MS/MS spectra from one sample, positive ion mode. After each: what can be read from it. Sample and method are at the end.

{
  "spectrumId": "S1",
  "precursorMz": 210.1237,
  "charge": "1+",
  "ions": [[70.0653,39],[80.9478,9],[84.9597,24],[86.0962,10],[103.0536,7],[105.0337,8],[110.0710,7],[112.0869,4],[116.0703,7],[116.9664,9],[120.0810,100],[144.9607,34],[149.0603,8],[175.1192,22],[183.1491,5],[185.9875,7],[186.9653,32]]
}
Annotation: By mass alone: 120.0810 C8H10N+, 116.0703 C5H10NO2+, 110.0710 C5H8N3+, 86.0962 C5H12N+, 70.0653 C4H8N+. Possible markers: 120.0810 (phenylalanine immonium), 70.0653 (proline immonium). Observed at 2.0 min.

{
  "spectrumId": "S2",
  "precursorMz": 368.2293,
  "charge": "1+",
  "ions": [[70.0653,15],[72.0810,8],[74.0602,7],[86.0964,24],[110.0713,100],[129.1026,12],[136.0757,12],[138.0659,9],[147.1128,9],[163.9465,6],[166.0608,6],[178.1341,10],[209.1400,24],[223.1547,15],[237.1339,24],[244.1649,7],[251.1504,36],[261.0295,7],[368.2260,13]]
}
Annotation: Ion C17H30N5O4+, likely [M+H]+ of C17H29N5O4; structure open. (p = 0.95). Observed at 2.1 min.
Fragment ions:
- 368.2260: C17H30N5O4+ precursor
- 251.1504: C12H19N4O2+
- 244.1649: C11H22N3O3+
- 237.1339: C11H17N4O2+
- 223.1547: C11H19N4O+
- 209.1400: C10H17N4O+
- 178.1341: C10H16N3+
- 166.0608: C7H8N3O2+
- 147.1128: C6H15N2O2+
- 138.0659: C6H8N3O+
- 136.0757: C8H10NO+
- 129.1026: C6H13N2O+
- 110.0713: C5H8N3+
- 86.0964: C5H12N+
- 74.0602: C3H8NO+
- 72.0810: C4H10N+
- 70.0653: C4H8N+
Ranked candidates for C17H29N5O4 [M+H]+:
- CC(C)CC(NC(=O)C(NC(=O)C(N)Cc1cnc[nH]1)C(C)C)C(=O)O, p=0.12
- CCC(C)C(NC(=O)C(NC(=O)C(N)Cc1cnc[nH]1)C(C)C)C(=O)O, p=0.09
- other, p=0.79

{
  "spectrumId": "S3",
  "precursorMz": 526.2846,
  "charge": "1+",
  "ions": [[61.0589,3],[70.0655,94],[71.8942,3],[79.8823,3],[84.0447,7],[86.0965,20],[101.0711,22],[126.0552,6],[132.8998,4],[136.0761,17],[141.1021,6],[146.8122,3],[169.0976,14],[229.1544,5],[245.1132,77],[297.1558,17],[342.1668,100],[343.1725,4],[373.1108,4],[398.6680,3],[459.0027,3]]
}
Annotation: [M+H]+ of C24H39N5O8; a weak lead is CCC(C)C(N)C(=O)NC(C)C(=O)N1CCCC1C(=O)N1CCCC1C(=O)NC(CCC(=O)O)C(=O)O or something close to it. (p = 0.51). Observed at 2.1 min.
Fragment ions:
- 342.1668: C15H24N3O6+
- 297.1558: C13H21N4O4+
- 245.1132: C10H17N2O5+
- 229.1544: C11H21N2O3+
- 169.0976: C8H13N2O2+
- 141.1021: C7H13N2O+
- 136.0761: C8H10NO+
- 126.0552: C6H8NO2+
- 101.0711: C4H9N2O+
- 86.0965: C5H12N+
- 84.0447: C4H6NO+
- 70.0655: C4H8N+
Ranked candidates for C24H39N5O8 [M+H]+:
- CCC(C)C(N)C(=O)NC(C)C(=O)N1CCCC1C(=O)N1CCCC1C(=O)NC(CCC(=O)O)C(=O)O, p=0.21
- CC(C)CC(N)C(=O)NC(C)C(=O)N1CCCC1C(=O)N1CCCC1C(=O)NC(CCC(=O)O)C(=O)O (in silico), p=0.03
- other, p=0.76

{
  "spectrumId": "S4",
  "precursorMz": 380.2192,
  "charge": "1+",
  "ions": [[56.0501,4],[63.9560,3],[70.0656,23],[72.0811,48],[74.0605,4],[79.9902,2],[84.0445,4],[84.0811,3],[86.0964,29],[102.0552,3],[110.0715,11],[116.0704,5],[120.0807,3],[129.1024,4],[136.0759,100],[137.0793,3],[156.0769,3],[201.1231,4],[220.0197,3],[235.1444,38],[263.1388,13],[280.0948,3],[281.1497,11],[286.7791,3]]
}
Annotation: [M+H]+ of C19H29N3O5; a weak lead is Tyr-Val-Val, CC(C)C(NC(=O)C(NC(=O)C(N)Cc1ccc(O)cc1)C(C)C)C(=O)O or something close to it. (p = 0.52). Observed at 2.3 min.
Fragment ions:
- 281.1497: C14H21N2O4+ (loss of C5H9NO)
- 263.1388: C14H19N2O3+
- 235.1444: C13H19N2O2+
- 136.0759: C8H10NO+
- 116.0704: C5H10NO2+
- 110.0715: C5H8N3+
- 86.0964: C5H12N+
- 84.0445: C4H6NO+
- 72.0811: C4H10N+
- 70.0656: C4H8N+
Ranked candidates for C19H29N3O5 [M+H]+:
- Tyr-Val-Val, CC(C)C(NC(=O)C(NC(=O)C(N)Cc1ccc(O)cc1)C(C)C)C(=O)O, p=0.35
- other, p=0.65

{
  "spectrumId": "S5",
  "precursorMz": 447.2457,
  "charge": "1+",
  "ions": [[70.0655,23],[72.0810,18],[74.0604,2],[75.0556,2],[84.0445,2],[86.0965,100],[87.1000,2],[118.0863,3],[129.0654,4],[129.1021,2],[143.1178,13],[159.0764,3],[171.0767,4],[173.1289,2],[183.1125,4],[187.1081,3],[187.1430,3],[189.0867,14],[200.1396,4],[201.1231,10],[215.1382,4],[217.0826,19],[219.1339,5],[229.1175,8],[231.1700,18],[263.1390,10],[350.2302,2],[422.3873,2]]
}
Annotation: Ion C19H35N4O8+, likely [M+H]+ of C19H34N4O8; structure open. (p = 0.89). Observed at 2.3 min.
Fragment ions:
- 231.1700: C11H23N2O3+
- 229.1175: C10H17N2O4+
- 219.1339: C9H19N2O4+
- 217.0826: C8H13N2O5+
- 201.1231: C9H17N2O3+
- 200.1396: C9H18N3O2+
- 189.0867: C7H13N2O4+
- 143.1178: C7H15N2O+
- 86.0965: C5H12N+
- 72.0810: C4H10N+
- 70.0655: C4H8N+

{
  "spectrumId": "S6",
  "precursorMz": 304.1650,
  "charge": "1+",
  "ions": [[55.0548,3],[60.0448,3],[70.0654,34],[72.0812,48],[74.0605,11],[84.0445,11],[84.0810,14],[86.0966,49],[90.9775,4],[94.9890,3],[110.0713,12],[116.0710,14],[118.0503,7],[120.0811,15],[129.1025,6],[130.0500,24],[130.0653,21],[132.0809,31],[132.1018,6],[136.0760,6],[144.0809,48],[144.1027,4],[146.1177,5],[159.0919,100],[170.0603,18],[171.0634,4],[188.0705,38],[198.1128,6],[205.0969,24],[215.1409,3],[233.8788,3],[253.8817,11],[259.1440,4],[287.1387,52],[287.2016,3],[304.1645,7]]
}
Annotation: [M+H]+ of C16H21N3O3; probably Val-trp, CC(C)C(N)C(=O)NC(Cc1c[nH]c2ccccc12)C(=O)O or a near isomer. (p = 0.73). Observed at 2.3 min.
Fragment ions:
- 304.1645: C16H22N3O3+ precursor
- 287.1387: C16H19N2O3+ (loss of NH3)
- 259.1440: C15H19N2O2+ (loss of CH3NO)
- 205.0969: C11H13N2O2+ (loss of C5H9NO)
- 198.1128: C10H16NO3+
- 188.0705: C11H10NO2+
- 170.0603: C11H8NO+
- 159.0919: C10H11N2+
- 146.1177: C7H16NO2+
- 144.0809: C10H10N+
- 136.0760: C8H10NO+
- 132.1018: C6H14NO2+
- 132.0809: C9H10N+
- 130.0653: C9H8N+
- 130.0500: C5H8NO3+
- 129.1025: C6H13N2O+
- 120.0811: C8H10N+
- 118.0503: C4H8NO3+
- 116.0710: C5H10NO2+
- 110.0713: C5H8N3+
- 86.0966: C5H12N+
- 84.0810: C5H10N+
- 84.0445: C4H6NO+
- 74.0605: C3H8NO+
- 72.0812: C4H10N+
- 70.0654: C4H8N+
Ranked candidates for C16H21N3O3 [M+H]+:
- Val-trp, CC(C)C(N)C(=O)NC(Cc1c[nH]c2ccccc12)C(=O)O, p=0.73
- tryptophylvaline, CC(C)C(NC(=O)C(N)Cc1c[nH]c2ccccc12)C(=O)O, p=0.04
- 2-(2-aminopentanoylamino)-3-(1H-indol-3-yl)propanoic acid, CCCC(N)C(=O)NC(Cc1c[nH]c2ccccc12)C(=O)O, p=0.03
- other, p=0.20

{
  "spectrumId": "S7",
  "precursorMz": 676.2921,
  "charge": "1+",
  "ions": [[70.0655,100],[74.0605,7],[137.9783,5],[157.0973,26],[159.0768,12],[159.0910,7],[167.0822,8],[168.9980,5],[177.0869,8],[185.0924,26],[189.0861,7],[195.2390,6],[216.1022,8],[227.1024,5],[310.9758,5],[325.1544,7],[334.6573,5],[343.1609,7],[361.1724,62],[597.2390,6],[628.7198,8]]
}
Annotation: Ion C30H42N7O11+, likely [M+H]+ of C30H41N7O11; structure open. Class: Polypeptides. (p = 0.89). Observed at 2.3 min.
Fragment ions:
- 361.1724: C14H25N4O7+
- 325.1544: C19H21N2O3+
- 227.1024: C10H15N2O4+
- 216.1022: C13H14NO2+
- 185.0924: C8H13N2O3+
- 177.0869: C6H13N2O4+
- 168.9980: C3H5O8+
- 167.0822: C8H11N2O2+
- 159.0910: C10H11N2+
- 159.0768: C6H11N2O3+
- 157.0973: C7H13N2O2+
- 74.0605: C3H8NO+
- 70.0655: C4H8N+

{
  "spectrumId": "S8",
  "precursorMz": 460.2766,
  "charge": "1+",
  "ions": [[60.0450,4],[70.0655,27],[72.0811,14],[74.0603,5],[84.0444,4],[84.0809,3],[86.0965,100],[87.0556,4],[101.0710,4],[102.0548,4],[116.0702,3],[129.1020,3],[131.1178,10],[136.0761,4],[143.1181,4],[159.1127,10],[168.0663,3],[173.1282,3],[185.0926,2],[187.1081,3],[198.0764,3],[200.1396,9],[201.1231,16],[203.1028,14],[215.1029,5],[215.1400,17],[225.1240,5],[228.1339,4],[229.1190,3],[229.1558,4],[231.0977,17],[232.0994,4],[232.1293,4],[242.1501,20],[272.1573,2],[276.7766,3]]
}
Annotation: Ion C20H38N5O7+, likely [M+H]+ of C20H37N5O7; structure open. A better scan would help confirm this. (p = 0.92). Observed at 2.3 min.
Fragment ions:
- 242.1501: C11H20N3O3+
- 232.1293: C9H18N3O4+
- 231.0977: C9H15N2O5+
- 228.1339: C10H18N3O3+
- 225.1240: C11H17N2O3+
- 215.1400: C10H19N2O3+
- 215.1029: C9H15N2O4+
- 203.1028: C8H15N2O4+
- 201.1231: C9H17N2O3+
- 200.1396: C9H18N3O2+
- 159.1127: C7H15N2O2+
- 131.1178: C6H15N2O+
- 101.0710: C4H9N2O+
- 87.0556: C3H7N2O+
- 86.0965: C5H12N+
- 74.0603: C3H8NO+
- 72.0811: C4H10N+
- 70.0655: C4H8N+
- 60.0450: C2H6NO+

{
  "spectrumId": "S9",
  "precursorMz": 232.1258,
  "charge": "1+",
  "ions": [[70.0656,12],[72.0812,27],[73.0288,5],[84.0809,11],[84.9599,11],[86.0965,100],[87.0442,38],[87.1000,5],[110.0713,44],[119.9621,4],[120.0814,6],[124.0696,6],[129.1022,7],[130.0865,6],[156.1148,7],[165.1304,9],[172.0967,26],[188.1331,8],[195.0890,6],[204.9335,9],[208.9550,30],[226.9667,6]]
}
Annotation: By mass alone: 72.0812 C4H10N+. Observed at 2.4 min.

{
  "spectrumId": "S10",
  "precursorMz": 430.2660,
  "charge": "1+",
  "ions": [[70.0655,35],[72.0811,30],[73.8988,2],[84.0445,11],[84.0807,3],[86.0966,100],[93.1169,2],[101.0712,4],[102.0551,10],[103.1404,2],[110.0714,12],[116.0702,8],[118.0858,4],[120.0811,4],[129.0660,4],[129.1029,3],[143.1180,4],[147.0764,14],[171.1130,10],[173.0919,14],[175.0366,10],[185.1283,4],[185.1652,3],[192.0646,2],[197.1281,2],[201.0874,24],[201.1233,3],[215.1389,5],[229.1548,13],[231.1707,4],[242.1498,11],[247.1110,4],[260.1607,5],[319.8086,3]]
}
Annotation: Best ion formula, uncertain: C19H36N5O6+. (p = 0.78). Observed at 2.4 min.
Fragment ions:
- 260.1607: C11H22N3O4+
- 242.1498: C11H20N3O3+
- 229.1548: C11H21N2O3+
- 215.1389: C10H19N2O3+
- 201.0874: C8H13N2O4+
- 185.1283: C9H17N2O2+
- 173.0919: C7H13N2O3+
- 171.1130: C8H15N2O2+
- 147.0764: C5H11N2O3+
- 118.0858: C5H12NO2+
- 116.0702: C5H10NO2+
- 110.0714: C5H8N3+
- 102.0551: C4H8NO2+
- 101.0712: C4H9N2O+
- 86.0966: C5H12N+
- 84.0445: C4H6NO+
- 72.0811: C4H10N+
- 70.0655: C4H8N+

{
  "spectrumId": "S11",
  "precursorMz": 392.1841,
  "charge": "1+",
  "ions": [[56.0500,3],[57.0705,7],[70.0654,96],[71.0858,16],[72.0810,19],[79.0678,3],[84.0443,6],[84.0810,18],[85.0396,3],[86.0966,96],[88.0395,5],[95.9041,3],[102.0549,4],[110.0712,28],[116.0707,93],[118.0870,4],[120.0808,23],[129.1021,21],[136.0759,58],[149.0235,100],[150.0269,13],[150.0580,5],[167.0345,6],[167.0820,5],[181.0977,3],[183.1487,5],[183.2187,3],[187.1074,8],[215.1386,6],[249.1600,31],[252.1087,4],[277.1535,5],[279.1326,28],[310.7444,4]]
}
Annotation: Best ion formula, uncertain: C16H30N3O6S+. (p = 0.78). Observed at 2.4 min.
Fragment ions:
- 249.1600: C14H21N2O2+
- 215.1386: C10H19N2O3+
- 187.1074: C8H15N2O3+
- 183.1487: C10H19N2O+
- 167.0820: C8H11N2O2+
- 167.0345: C8H7O4+
- 150.0580: C5H12NO2S+
- 149.0235: C8H5O3+
- 136.0759: C8H10NO+
- 129.1021: C6H13N2O+
- 120.0808: C8H10N+
- 118.0870: C5H12NO2+
- 116.0707: C5H10NO2+
- 110.0712: C5H8N3+
- 102.0549: C4H8NO2+
- 88.0395: C3H6NO2+
- 86.0966: C5H12N+
- 84.0810: C5H10N+
- 84.0443: C4H6NO+
- 72.0810: C4H10N+
- 71.0858: C5H11+
- 70.0654: C4H8N+
- 57.0705: C4H9+

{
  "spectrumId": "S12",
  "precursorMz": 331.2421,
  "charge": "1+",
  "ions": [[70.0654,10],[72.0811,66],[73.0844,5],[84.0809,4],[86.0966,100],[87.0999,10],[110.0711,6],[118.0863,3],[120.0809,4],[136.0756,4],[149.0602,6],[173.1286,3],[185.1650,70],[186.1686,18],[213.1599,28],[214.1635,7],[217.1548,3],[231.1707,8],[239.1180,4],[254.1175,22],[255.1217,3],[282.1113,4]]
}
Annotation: [M+H]+ of C16H31N3O4; a weak lead is Val-Val-Ile, CCC(C)C(NC(=O)C(NC(=O)C(N)C(C)C)C(C)C)C(=O)O or something close to it. What was isolated is the M+1 isotope of that ion. (p = 0.52). Observed at 2.4 min.

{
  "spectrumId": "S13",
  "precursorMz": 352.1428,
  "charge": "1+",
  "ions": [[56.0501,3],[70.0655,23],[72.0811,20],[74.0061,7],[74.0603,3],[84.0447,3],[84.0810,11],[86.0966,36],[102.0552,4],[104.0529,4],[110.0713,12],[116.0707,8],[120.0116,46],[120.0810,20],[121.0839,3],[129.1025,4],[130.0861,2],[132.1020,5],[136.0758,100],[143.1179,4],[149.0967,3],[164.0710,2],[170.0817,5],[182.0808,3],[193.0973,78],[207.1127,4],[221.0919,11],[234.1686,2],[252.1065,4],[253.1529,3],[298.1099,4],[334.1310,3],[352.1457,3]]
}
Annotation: Best ion formula, uncertain: C14H26NO7S+. (p = 0.50). Observed at 2.4 min.
Fragment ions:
- 352.1457: C14H26NO7S+ precursor
- 170.0817: C8H12NO3+
- 136.0758: C8H10NO+
- 132.1020: C6H14NO2+
- 120.0810: C8H10N+
- 120.0116: C3H6NO2S+
- 116.0707: C5H10NO2+
- 104.0529: C4H10NS+
- 102.0552: C4H8NO2+
- 86.0966: C5H12N+
- 84.0810: C5H10N+
- 74.0061: C2H4NS+
- 72.0811: C4H10N+
- 70.0655: C4H8N+

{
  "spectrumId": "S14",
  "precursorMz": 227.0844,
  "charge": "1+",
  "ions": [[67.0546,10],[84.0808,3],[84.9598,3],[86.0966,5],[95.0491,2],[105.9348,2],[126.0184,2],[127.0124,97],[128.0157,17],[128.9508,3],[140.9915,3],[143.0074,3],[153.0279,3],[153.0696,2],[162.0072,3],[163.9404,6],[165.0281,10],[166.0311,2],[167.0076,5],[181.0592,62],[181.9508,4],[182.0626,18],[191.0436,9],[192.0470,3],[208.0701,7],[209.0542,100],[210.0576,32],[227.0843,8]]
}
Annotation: By mass alone: 86.0966 C5H12N+, 67.0546 C5H7+. Observed at 2.5 min.

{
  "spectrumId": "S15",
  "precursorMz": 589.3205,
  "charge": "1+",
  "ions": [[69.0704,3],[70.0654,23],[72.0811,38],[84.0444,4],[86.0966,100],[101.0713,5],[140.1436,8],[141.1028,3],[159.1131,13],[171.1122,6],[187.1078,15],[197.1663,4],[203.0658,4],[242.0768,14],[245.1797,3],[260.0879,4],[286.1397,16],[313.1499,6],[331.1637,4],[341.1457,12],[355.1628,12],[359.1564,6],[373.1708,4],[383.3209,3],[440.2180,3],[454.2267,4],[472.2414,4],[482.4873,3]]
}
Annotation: By mass alone: 159.1131 C7H15N2O2+, 140.1436 C9H18N+, 86.0966 C5H12N+, 72.0811 C4H10N+, 70.0654 C4H8N+. Possible markers: 86.0966 (leucine or isoleucine immonium), 70.0654 (proline immonium). Observed at 2.5 min.

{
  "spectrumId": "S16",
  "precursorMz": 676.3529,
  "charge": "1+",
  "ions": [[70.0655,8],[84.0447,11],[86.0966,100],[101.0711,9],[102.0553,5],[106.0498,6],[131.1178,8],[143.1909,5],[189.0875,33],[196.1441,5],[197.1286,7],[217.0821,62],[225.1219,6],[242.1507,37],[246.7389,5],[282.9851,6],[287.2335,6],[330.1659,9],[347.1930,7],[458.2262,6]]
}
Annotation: By mass alone: 131.1178 C6H15N2O+, 106.0498 C3H8NO3+, 102.0553 C4H8NO2+, 101.0711 C4H9N2O+, 86.0966 C5H12N+, 84.0447 C4H6NO+, 70.0655 C4H8N+. Possible markers: 86.0966 (leucine or isoleucine immonium). Observed at 2.6 min.

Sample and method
Species: Mus musculus
Mass spectrometer: Q Exactive
Preparation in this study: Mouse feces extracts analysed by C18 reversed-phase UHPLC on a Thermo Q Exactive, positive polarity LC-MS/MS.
Material: feces
Medium: high-fat diet
Genotype: Fpr1 knockout
Data set: SEED - Fpr1
Repository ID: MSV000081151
